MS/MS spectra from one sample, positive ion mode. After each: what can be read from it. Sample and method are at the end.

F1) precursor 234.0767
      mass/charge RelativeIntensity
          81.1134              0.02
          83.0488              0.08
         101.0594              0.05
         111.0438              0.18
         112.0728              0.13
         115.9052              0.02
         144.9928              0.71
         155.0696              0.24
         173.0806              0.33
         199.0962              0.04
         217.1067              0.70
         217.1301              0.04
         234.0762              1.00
Likely formula C7H17NO4S ([M+Na]+, ion C7H17NNaO4S+). The spectrum may be mixed. Retention time: 25.5 min. Energy setting: 40.

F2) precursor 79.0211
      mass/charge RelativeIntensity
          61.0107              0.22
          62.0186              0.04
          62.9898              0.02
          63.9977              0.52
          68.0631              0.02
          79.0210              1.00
Tentatively Dimethyl sulfoxide, C[S+](C)[O-] (C2H6OS, [M+H]+). Retention time: 25.6 min. Energy setting: 40.
Possible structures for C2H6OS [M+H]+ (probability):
0.65 Dimethyl sulfoxide, C[S+](C)[O-]
0.35 not listed
Annotated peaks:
79.0210 precursor
61.0107 C2H5S+

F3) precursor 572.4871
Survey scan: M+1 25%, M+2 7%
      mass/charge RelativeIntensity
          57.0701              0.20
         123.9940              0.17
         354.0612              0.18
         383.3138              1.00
Tentative composition C33H66NO6+. Retention time: 25.6 min. Energy setting: 40.
Annotated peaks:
383.3138 C23H43O4+
57.0701 C4H9+

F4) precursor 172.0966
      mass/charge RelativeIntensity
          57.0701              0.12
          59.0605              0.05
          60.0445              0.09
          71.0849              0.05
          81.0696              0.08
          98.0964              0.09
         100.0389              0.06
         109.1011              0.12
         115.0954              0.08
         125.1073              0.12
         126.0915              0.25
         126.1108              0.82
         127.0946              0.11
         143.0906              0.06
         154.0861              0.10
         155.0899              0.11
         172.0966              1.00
Composition C8H14NO3+; not identified further. The spectrum may be mixed. Retention time: 25.6 min. Energy setting: 40.

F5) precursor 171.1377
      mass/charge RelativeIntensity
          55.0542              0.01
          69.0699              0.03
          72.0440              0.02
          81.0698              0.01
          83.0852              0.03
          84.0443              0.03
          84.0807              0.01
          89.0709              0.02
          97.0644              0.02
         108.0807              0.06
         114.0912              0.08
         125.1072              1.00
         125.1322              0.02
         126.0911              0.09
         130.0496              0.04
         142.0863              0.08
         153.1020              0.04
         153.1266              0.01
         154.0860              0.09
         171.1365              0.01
Tentative composition C10H19O2+. The spectrum may be mixed. Retention time: 25.6 min. Energy setting: 40.

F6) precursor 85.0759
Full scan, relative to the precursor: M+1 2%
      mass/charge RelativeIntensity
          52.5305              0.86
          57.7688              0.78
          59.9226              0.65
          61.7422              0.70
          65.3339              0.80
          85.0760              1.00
Tentative composition C4H9N2+. A better scan would help confirm this. Some main peaks are unassigned, so the spectrum may be mixed. Retention time: 25.6 min. Energy setting: 40.

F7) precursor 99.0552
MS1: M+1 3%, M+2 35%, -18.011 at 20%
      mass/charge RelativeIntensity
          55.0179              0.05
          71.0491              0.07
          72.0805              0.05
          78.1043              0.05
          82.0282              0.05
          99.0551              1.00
Likely formula C4H6N2O ([M+H]+, ion C4H7N2O+). Retention time: 25.6 min. Energy setting: 40.

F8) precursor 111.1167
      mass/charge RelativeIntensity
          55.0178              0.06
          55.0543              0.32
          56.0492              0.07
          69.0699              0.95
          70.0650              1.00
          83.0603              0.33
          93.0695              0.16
Mass differences fit C3H6 to 69.0699, C4H8 to 55.0543. By mass alone: 69.0699 C5H9+, 55.0543 C4H7+. No formula scored well. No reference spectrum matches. The spectrum may be mixed. Retention time: 25.6 min. Energy setting: 40.

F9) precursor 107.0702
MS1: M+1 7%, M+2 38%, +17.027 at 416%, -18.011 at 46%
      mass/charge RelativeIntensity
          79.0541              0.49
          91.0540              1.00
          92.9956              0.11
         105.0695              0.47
Likely formula C4H10O3 ([M+H]+, ion C4H11O3+). Some main peaks are unassigned, so the spectrum may be mixed. Retention time: 25.6 min. Energy setting: 40.

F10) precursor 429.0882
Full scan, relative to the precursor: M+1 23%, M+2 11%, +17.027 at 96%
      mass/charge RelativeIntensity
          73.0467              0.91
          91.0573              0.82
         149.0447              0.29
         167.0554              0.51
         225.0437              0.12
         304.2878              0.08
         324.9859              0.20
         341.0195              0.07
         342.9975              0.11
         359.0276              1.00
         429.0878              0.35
Likely siloxane background ion. Retention time: 25.6 min. Energy setting: 40.

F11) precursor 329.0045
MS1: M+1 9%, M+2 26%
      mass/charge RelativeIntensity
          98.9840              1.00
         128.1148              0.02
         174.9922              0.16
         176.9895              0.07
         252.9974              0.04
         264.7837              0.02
Candidate ion formulas, none certain: C6H11N4O8P2+, score 0.77. The first would be C6H10N4O8P2 as [M+H]+. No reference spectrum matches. Retention time: 25.6 min. Energy setting: 40.

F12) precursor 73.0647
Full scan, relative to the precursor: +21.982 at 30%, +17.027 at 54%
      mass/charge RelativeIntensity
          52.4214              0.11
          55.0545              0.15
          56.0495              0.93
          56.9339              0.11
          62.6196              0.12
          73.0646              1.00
Likely formula C4H8O ([M+H]+, ion C4H9O+). Retention time: 25.6 min. Energy setting: 40.

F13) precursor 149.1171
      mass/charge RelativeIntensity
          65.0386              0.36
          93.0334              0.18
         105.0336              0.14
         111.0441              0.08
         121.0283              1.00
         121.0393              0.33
Tentative composition C7H17O3+. The spectrum may be mixed. Retention time: 25.6 min. Energy setting: 40.

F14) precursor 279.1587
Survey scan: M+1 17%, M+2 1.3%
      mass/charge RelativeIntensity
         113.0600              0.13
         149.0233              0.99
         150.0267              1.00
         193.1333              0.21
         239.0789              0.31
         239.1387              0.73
Composition C16H23O4+; not identified further. Some main peaks are unassigned, so the spectrum may be mixed. Retention time: 25.6 min. Energy setting: 40.

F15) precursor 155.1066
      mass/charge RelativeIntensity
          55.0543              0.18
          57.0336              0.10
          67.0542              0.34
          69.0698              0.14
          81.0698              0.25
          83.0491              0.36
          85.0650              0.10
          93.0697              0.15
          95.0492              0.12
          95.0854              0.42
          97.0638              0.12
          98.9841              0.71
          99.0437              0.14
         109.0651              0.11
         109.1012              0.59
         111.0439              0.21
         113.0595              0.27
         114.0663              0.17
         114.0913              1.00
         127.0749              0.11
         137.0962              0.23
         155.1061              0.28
Likely formula C9H14O2 ([M+H]+, ion C9H15O2+). The spectrum may be mixed. Retention time: 25.7 min. Energy setting: 40.
Annotated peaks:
155.1061 precursor
137.0962 C9H13O+
127.0749 C7H11O2+
113.0595 C6H9O2+
111.0439 C6H7O2+
109.1012 C8H13+
109.0651 C7H9O+
99.0437 C5H7O2+
97.0638 C6H9O+
95.0854 C7H11+
95.0492 C6H7O+
93.0697 C7H9+
85.0650 C5H9O+
83.0491 C5H7O+
81.0698 C6H9+
69.0698 C5H9+
67.0542 C5H7+
57.0336 C3H5O+
55.0543 C4H7+

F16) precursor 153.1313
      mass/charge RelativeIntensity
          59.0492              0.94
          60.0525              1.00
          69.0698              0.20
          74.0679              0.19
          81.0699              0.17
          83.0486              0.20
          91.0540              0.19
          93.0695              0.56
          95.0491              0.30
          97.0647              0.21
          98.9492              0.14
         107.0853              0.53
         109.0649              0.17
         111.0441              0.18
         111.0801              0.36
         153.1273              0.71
Composition C6H18NO3+; not identified further. What was isolated is the M+1 isotope of that ion. The spectrum may be mixed. Retention time: 25.7 min. Energy setting: 40.

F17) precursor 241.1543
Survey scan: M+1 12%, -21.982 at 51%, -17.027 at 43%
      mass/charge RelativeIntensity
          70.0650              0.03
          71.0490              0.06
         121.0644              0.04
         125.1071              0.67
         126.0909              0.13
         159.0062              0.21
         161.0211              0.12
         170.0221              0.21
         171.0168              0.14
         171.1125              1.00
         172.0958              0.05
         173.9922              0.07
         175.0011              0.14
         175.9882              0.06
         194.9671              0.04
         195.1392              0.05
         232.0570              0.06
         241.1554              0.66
Tentative composition C12H21N2O3+. Retention time: 25.7 min. Energy setting: 40.
Annotated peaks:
241.1554 precursor
172.0958 C8H14NO3+
171.1125 C8H15N2O2+
126.0909 C7H12NO+
125.1071 C7H13N2+
121.0644 C8H9O+
71.0490 C4H7O+

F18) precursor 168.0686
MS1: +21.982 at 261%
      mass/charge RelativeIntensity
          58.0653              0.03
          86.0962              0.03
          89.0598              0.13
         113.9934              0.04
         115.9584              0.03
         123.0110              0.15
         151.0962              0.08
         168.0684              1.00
Likely formula C5H13NO3S ([M+H]+, ion C5H14NO3S+). Retention time: 25.7 min. Energy setting: 40.
Possible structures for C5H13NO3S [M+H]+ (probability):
0.27 3-(dimethylamino)propane-1-sulfonic acid, CN(C)CCCS(=O)(=O)O
0.04 3-(ethylamino)propane-1-sulfonic acid, CCNCCCS(=O)(=O)O
0.69 not listed
Annotated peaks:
168.0684 precursor
123.0110 C3H7O3S+
89.0598 C4H9O2+
86.0962 C5H12N+
58.0653 C3H8N+

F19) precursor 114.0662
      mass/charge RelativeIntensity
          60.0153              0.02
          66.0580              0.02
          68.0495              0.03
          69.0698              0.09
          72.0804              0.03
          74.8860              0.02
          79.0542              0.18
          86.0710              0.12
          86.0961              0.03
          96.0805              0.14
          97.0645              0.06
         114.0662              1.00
Tentative composition C4H8N3O+. The call may need more than this one scan. The spectrum may be mixed. Retention time: 25.7 min. Energy setting: 40.

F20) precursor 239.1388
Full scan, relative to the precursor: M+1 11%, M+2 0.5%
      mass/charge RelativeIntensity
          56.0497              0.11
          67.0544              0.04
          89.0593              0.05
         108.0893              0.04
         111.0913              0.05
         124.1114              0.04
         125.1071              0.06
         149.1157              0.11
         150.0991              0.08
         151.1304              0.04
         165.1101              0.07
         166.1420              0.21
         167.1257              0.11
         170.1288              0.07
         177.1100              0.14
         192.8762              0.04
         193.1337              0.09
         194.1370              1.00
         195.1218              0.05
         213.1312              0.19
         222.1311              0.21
Composition C12H19N2O3+; not identified further. Another ion of the same compound would help confirm this. Some main peaks are unassigned, so the spectrum may be mixed. Retention time: 25.7 min. Energy setting: 40.

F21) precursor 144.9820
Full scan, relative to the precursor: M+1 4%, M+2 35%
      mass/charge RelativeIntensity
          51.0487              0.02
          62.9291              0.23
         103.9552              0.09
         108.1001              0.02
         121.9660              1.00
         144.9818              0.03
Likely inorganic or metal-containing ion. Retention time: 25.7 min. Energy setting: 40.

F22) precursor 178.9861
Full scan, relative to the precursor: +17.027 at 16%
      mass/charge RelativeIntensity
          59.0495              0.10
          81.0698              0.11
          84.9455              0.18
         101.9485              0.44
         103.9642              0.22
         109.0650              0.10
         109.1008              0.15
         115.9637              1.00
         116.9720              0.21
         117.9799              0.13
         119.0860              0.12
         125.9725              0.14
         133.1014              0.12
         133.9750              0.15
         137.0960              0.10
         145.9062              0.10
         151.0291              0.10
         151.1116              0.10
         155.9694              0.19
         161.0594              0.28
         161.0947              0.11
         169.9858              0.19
Likely inorganic or metal-containing ion. Retention time: 25.7 min. Energy setting: 40.

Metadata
MS platform: Thermo Q Exactive HF-X Orbitrap
Sample metadata: method: data-dependent MS/MS, positive mode; run type: pooled QC; chromatography: HILIC; SeQuant ZIC- pHILIC (150 x 2.1mm,5um); material: Brain
Study: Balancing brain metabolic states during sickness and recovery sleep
